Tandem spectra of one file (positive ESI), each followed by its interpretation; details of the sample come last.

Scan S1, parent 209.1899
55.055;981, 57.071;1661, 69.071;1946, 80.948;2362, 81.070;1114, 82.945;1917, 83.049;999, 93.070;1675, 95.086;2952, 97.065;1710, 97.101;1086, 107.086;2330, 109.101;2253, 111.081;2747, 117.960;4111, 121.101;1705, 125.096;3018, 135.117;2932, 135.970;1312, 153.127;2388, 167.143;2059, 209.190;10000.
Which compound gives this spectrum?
Composition C14H25O+; not identified further. (p = 1.00). Observed at 633 s.
Ranked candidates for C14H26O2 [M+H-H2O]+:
- 2,4,7,9-Tetramethyl-5-decyne-4,7-diol, CC(C)CC(C)(O)C#CC(C)(O)CC(C)C, p=0.30
- other, p=0.70
Assigned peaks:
- 55.055 C4H7+ (loss of C10H18O)
- 57.071 C4H9+ (loss of C10H16O)
- 69.071 C5H9+ (loss of C9H16O)
- 81.070 C6H9+ (loss of C8H16O)
- 83.049 C5H7O+ (loss of C9H18)
- 93.070 C7H9+ (loss of C7H16O)
- 95.086 C7H11+ (loss of C7H14O)
- 97.065 C6H9O+ (loss of C8H16)
- 97.101 C7H13+ (loss of C7H12O)
- 107.086 C8H11+ (loss of C6H14O)
- 109.101 C8H13+ (loss of C6H12O)
- 111.081 C7H11O+ (loss of C7H14)
- 121.101 C9H13+ (loss of C5H12O)
- 125.096 C8H13O+ (loss of C6H12)
- 135.117 C10H15+ (loss of C4H10O)
- 153.127 C10H17O+ (loss of C4H8)
- 167.143 C11H19O+ (loss of C3H6)
- 209.190 C14H25O+ precursor

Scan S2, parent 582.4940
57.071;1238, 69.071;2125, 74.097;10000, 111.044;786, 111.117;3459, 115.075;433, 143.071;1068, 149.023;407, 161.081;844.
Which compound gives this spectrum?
Tentative composition C31H68NO8+. The call may need more than this one scan. (p = 0.66). Observed at 638 s.
Assigned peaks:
- 57.071 C4H9+
- 69.071 C5H9+
- 111.044 C6H7O2+
- 111.117 C8H15+
- 115.075 C6H11O2+
- 143.071 C7H11O3+
- 161.081 C7H13O4+

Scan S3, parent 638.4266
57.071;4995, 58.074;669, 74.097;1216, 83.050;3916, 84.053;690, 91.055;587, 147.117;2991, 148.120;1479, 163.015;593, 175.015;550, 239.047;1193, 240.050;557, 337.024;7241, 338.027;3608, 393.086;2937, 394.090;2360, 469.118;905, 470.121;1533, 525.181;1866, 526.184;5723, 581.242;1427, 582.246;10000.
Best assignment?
Small ions: 147.117 C11H15+, 91.055 C7H7+, 83.050 C5H7O+, 74.097 C4H12N+. Observed at 645 s.

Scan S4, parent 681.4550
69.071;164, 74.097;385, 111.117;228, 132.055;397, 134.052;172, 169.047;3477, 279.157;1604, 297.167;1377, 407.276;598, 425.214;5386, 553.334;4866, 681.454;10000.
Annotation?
Composition C36H66NaO10+; not identified further. This ion alone may not settle the call. Observed at 648 s.

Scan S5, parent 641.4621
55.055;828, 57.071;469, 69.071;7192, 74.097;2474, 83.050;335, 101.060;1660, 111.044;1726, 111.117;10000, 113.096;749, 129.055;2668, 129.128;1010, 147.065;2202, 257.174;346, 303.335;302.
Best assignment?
Small ions: 129.128 C8H17O+, 129.055 C6H9O3+, 113.096 C7H13O+, 111.117 C8H15+, 111.044 C6H7O2+, 101.060 C5H9O2+, 74.097 C4H12N+, 69.071 C5H9+. Observed at 650 s.

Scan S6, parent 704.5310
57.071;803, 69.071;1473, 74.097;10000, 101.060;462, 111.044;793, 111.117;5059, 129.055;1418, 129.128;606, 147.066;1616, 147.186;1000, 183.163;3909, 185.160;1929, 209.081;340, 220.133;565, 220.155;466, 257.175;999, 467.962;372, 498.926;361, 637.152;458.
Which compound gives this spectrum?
Tentative formulas, best first: C38H74NO10+ 0.78. The first would be C38H73NO10 as [M+H]+. Assuming C38H74NO10+: main product ions: 257.175 C14H25O4+, 220.155 C10H22NO4+, 220.133 C13H18NO2+, 147.066 C6H11O4+, 129.128 C8H17O+, 129.055 C6H9O3+, 111.117 C8H15+, 111.044 C6H7O2+, 101.060 C5H9O2+, 74.097 C4H12N+, 69.071 C5H9+, 57.071 C4H9+. Observed at 650 s.

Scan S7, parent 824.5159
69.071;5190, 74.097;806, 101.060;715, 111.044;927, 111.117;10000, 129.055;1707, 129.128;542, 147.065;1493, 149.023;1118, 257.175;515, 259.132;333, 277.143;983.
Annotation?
Small ions: 149.023 C8H5O3+, 147.065 C6H11O4+, 129.128 C8H17O+, 129.055 C6H9O3+, 111.117 C8H15+, 111.044 C6H7O2+, 101.060 C5H9O2+, 74.097 C4H12N+, 69.071 C5H9+. Observed at 653 s.

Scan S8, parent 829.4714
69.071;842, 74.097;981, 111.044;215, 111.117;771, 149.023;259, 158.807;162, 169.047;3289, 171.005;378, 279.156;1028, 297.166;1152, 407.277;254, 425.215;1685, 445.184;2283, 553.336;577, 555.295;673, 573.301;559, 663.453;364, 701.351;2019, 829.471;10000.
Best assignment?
Small ions: 111.117 C8H15+, 111.044 C6H7O2+, 74.097 C4H12N+. Observed at 653 s.

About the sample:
Source given for the study: environmental samples
Acquired on: Q Exactive HF
Preparation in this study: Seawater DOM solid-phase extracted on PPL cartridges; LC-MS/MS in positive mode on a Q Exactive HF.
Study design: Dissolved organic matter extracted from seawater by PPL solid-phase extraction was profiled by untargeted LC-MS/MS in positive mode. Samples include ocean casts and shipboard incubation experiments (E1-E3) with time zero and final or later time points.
Sample: material: seawater dissolved organic matter; method: LC-MS/MS positive mode, Q Exactive HF; setting: ocean cast 43; extract: PPL solid-phase extraction
Title: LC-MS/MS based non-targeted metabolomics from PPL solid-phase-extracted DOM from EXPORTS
Tags: DOM, LC-MS/MS
MassIVE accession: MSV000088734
